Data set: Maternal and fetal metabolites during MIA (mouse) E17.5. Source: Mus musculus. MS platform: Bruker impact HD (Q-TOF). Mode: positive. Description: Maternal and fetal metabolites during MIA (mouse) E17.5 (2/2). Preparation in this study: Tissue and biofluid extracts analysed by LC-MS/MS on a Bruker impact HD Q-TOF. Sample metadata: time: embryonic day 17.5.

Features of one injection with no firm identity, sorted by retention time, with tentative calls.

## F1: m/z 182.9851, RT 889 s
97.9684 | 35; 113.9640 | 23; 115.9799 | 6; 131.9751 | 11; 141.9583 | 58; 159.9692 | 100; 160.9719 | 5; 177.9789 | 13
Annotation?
Reads as inorganic or metal-containing ion. Estimated probability 0.80.

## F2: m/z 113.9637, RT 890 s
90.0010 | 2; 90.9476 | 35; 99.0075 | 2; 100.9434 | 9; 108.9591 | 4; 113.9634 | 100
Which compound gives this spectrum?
Reads as inorganic or metal-containing ion. Estimated probability 0.80.

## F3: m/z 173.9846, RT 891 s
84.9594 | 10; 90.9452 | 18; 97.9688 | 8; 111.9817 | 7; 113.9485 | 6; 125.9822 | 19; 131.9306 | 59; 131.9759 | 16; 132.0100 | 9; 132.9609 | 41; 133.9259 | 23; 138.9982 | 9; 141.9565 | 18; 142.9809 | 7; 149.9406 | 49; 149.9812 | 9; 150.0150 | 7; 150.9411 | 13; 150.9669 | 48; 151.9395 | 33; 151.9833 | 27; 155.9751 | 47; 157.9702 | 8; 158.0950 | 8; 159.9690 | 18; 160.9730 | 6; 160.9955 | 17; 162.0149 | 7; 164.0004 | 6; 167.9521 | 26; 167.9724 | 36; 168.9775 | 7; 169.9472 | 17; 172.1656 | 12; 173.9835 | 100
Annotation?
Reads as inorganic or metal-containing ion. Estimated probability 0.80.

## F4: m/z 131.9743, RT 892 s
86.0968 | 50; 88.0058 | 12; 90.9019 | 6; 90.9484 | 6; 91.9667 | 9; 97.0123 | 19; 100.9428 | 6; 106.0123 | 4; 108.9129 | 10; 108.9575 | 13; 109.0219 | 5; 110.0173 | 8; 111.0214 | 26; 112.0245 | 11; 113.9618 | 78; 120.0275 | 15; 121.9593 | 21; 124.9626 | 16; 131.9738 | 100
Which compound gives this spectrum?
Reads as inorganic or metal-containing ion. Estimated probability 0.80.

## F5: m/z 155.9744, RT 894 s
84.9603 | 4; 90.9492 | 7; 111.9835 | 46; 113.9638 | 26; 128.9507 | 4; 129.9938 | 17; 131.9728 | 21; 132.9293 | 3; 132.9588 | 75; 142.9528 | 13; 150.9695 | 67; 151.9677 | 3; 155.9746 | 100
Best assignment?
Reads as inorganic or metal-containing ion. Estimated probability 0.80.

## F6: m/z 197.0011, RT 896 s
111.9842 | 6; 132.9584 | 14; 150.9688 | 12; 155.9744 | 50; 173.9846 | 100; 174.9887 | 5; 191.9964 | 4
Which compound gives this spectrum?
Reads as inorganic or metal-containing ion. Estimated probability 0.80.

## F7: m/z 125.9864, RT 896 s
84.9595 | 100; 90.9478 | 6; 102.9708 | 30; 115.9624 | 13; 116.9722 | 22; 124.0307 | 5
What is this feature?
Reads as inorganic or metal-containing ion. Estimated probability 0.80.

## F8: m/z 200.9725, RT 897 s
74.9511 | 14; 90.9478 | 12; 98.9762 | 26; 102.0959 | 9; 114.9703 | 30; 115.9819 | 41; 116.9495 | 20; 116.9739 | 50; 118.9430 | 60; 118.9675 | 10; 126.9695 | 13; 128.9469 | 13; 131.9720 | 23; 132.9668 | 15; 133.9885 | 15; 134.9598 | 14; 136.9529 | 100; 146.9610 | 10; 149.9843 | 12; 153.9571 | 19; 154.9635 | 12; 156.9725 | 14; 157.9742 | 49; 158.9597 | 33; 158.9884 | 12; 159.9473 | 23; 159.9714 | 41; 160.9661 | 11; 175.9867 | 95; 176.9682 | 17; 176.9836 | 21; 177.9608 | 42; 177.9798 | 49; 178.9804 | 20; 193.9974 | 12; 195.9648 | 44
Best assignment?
Reads as inorganic or metal-containing ion. Estimated probability 0.80.

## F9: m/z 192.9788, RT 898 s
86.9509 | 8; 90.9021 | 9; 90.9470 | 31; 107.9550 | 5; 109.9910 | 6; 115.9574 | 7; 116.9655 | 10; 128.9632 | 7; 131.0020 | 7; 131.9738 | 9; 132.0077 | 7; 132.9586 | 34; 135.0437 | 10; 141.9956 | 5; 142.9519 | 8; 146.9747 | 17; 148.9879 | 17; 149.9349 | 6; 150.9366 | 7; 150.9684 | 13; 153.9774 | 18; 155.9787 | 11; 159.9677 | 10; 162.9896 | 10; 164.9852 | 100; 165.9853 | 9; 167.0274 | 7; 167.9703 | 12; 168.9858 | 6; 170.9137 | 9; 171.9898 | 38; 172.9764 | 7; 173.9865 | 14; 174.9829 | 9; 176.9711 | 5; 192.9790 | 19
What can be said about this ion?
Losses from the precursor: C2H2O to 150.9684, CO2 to 148.9879, C2H4O2 to 132.9586.
